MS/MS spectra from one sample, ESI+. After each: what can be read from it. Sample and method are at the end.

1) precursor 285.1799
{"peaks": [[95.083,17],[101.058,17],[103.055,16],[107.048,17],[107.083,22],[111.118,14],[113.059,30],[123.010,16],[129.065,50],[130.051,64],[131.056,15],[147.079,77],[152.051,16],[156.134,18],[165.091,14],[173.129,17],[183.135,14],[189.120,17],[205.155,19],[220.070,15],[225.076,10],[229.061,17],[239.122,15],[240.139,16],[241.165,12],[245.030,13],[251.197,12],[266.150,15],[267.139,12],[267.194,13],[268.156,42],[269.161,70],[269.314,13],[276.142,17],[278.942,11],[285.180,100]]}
Likely formula C14H24N2O4 ([M+H]+, ion C14H25N2O4+). Class: Carboxylic acids and derivatives. Estimated probability 0.79. Retention 3.6 min.
Peaks: 285.180: C14H25N2O4+ (precursor); 268.156: C14H22NO4+ loss of NH3; 205.155: C9H21N2O3+ loss of C5H4O; 173.129: C8H17N2O2+ loss of C6H8O2; 165.091: C10H13O2+ loss of C4H12N2O2; 152.051: C11H6N+ loss of C3H19NO4; 147.079: C10H11O+ loss of C4H14N2O3; 130.051: C5H8NO3+ loss of C9H17NO; 129.065: C5H9N2O2+ loss of C9H16O2; 113.059: C6H9O2+ loss of C8H16N2O2; 111.118: C8H15+ loss of C6H10N2O4; 107.083: C3H11N2O2+ loss of C11H14O2; 107.048: C7H7O+ loss of C7H18N2O3; 103.055: C8H7+ loss of C6H18N2O4

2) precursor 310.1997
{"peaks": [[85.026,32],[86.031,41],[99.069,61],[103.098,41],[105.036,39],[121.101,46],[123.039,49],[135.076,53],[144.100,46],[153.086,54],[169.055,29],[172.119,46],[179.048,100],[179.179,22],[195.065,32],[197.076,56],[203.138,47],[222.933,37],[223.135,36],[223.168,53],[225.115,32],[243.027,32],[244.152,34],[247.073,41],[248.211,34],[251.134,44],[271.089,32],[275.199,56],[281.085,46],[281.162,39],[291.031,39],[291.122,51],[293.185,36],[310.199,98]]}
Tentative composition C17H28NO4+. This scan alone may not settle the call. Retention 3.7 min.

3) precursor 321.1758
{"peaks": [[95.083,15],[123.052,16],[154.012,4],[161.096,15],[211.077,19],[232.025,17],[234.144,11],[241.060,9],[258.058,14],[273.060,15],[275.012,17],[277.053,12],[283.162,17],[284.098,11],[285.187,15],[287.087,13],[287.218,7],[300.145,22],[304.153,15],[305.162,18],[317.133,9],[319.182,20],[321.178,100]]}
Tentative composition C15H26N2NaO4+. Another ion of the same compound would help confirm this. Retention 3.9 min.

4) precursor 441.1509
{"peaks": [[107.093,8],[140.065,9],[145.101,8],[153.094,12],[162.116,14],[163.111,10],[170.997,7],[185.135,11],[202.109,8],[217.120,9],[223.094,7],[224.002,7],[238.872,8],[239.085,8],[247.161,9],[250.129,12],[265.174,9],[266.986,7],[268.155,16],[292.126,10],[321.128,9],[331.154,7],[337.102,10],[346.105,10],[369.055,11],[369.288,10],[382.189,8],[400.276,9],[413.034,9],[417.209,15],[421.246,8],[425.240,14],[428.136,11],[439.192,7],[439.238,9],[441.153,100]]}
Tentative composition C22H26NaO8+. Another ion of the same compound would help confirm this. Retention 3.7 min.

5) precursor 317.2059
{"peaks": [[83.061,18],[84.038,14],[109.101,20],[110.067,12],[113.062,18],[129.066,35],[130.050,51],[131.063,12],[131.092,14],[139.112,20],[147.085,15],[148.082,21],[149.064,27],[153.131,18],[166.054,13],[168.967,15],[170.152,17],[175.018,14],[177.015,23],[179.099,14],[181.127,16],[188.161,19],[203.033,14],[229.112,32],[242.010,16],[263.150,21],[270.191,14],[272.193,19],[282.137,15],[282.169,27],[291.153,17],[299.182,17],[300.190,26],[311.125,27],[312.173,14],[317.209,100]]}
Composition C15H29N2O5+; not identified further. This scan alone may not settle the call. Much of the strong signal is not assigned to this ion. Retention 3.7 min.

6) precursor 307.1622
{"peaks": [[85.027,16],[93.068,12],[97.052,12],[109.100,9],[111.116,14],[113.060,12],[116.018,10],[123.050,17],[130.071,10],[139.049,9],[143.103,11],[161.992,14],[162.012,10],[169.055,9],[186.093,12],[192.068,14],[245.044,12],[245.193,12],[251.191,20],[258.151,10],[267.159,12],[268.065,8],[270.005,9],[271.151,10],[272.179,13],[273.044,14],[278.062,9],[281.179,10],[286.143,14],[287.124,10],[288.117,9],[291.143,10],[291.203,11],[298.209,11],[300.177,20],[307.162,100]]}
Composition C14H24N2NaO4+; not identified further. Another ion of the same compound would help confirm this. Retention 3.6 min.

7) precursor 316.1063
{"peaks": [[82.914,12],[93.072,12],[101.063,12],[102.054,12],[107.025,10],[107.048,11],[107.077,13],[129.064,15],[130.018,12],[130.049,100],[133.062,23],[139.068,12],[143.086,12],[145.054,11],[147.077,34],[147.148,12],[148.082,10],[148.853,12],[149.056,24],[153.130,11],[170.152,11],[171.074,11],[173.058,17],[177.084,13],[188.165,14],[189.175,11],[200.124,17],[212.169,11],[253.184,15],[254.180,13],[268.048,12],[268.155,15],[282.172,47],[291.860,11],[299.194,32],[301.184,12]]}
Low-mass fragments fit 102.054 C4H8NO2+. No confident formula. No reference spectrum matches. Retention 3.7 min.

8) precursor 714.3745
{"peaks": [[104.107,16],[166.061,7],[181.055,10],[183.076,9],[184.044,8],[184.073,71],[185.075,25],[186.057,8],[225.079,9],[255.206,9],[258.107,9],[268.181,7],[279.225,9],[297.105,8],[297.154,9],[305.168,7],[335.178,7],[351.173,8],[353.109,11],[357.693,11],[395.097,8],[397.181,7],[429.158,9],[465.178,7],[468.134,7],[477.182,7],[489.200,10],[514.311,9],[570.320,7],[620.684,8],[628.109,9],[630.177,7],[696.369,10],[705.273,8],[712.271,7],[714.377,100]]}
Mass differences fit H2O to 696.369. Low-mass fragments fit 104.107 C5H14NO+. No confident formula. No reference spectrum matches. Retention 3.8 min.

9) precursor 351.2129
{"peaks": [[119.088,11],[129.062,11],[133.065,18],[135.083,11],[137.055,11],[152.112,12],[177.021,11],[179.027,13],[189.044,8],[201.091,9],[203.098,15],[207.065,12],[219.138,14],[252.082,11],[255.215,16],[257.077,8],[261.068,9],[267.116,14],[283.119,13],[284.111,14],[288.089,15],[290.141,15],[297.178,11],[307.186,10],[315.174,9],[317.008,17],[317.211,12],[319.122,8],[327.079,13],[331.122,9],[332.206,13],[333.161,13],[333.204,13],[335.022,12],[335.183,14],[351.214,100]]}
Tentative composition C20H31O5+. This scan alone may not settle the call. Retention 3.9 min.

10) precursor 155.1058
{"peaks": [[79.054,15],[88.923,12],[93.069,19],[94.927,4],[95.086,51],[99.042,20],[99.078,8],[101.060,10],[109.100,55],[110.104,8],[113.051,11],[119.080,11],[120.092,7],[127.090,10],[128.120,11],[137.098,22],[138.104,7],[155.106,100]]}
Likely formula C9H14O2 ([M+H]+, ion C9H15O2+). Estimated probability 0.87. Retention 3.6 min.
Peaks: 155.106: C9H15O2+ (precursor); 137.098: C9H13O+ loss of H2O; 109.100: C8H13+ loss of CH2O2; 101.060: C5H9O2+ loss of C4H6; 95.086: C7H11+ loss of C2H4O2; 93.069: C7H9+ loss of C2H6O2; 79.054: C6H7+ loss of C3H8O2
Structure candidates for C9H14O2 [M+H]+, most likely first: 25% 5-pentyl-3H-furan-2-one, CCCCCC1=CCC(=O)O1; 4% (2-Hydroxymethyl-cyclohexyl)-acetic acid lactone, O=C1CC2CCCCC2CO1; 71% none of these

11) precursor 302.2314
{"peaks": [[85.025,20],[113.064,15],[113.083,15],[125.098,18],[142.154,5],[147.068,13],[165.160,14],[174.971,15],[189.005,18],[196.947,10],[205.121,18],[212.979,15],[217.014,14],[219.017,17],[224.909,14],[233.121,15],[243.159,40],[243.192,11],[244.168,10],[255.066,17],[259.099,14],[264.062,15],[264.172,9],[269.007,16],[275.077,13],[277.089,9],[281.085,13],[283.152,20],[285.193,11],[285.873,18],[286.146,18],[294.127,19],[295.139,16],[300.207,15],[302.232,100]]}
Tentative composition C16H32NO4+. Another ion of the same compound would help confirm this. Much of the strong signal is not assigned to this ion. Retention 3.9 min.

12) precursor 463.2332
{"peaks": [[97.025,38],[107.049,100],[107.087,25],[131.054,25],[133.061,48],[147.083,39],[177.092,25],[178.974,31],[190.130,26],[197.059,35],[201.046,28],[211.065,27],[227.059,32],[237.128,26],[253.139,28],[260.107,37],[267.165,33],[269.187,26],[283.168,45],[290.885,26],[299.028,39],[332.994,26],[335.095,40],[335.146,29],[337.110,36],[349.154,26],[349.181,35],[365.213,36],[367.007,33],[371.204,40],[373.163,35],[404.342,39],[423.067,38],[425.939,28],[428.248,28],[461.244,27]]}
Tentative composition C25H35O8+. This scan alone may not settle the call. Much of the strong signal is not assigned to this ion. Retention 3.6 min.

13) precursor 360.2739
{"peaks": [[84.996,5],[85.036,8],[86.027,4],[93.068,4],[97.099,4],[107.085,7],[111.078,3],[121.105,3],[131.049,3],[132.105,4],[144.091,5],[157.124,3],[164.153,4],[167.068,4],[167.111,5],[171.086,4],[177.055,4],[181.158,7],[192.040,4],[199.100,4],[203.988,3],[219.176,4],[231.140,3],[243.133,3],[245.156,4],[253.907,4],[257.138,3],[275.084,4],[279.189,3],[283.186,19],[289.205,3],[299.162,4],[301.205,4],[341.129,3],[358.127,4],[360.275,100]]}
Composition C19H38NO5+; not identified further. This scan alone may not settle the call. Retention 3.8 min.

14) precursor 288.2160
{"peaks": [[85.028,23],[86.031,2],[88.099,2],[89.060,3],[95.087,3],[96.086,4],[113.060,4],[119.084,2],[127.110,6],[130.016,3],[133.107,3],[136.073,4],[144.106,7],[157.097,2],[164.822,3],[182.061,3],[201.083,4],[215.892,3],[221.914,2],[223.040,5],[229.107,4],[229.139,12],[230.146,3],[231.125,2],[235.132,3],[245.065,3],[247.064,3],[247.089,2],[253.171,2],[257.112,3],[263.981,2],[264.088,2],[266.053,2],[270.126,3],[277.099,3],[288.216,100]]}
Composition C15H30NO4+; not identified further. Retention 3.6 min.

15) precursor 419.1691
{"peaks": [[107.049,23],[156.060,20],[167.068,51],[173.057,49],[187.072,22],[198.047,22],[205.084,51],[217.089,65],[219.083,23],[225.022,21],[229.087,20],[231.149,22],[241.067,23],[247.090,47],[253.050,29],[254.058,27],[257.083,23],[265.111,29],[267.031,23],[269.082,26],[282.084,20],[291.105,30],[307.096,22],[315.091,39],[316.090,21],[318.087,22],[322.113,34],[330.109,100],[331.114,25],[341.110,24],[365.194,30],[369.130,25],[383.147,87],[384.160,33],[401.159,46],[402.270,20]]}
Tentatively syringaresinol, COc1cc(C2OCC3C(c4cc(OC)c(O)c(OC)c4)OCC23)cc(OC)c1O (C22H26O8, [M+H]+). Class: Furanoid lignans. Estimated probability 0.57. Retention 3.6 min.
Peaks: 401.159: C22H25O7+ loss of H2O; 383.147: C22H23O6+ loss of 2 H2O; 369.130: C21H21O6+ loss of CH6O2; 307.096: C19H15O4+ loss of C3H12O4; 269.082: C16H13O4+ loss of C6H14O4; 257.083: C15H13O4+ loss of C7H14O4; 229.087: C14H13O3+ loss of C8H14O5; 219.083: C16H11O+; 217.089: C13H13O3+; 205.084: C12H13O3+; 167.068: C9H11O3+; 107.049: C7H7O+
Structure candidates for C22H26O8 [M+H]+, most likely first: 57% syringaresinol, COc1cc(C2OCC3C(c4cc(OC)c(O)c(OC)c4)OCC23)cc(OC)c1O; 43% none of these

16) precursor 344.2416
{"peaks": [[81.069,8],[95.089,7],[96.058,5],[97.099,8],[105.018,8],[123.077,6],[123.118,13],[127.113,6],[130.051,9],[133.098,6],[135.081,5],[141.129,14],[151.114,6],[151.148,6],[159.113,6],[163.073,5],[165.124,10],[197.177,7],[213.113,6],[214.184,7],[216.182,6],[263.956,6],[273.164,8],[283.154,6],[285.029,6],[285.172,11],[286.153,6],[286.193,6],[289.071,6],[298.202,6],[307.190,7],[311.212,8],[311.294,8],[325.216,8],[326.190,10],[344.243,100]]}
Tentative composition C18H34NO5+. This scan alone may not settle the call. Retention 3.8 min.

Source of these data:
Species: Homo sapiens
MS platform: maXis
Material: skin swab, armpit
Time: Week 5
Method: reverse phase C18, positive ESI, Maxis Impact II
Clinical group: healthy
Project: Lululemon clothes study
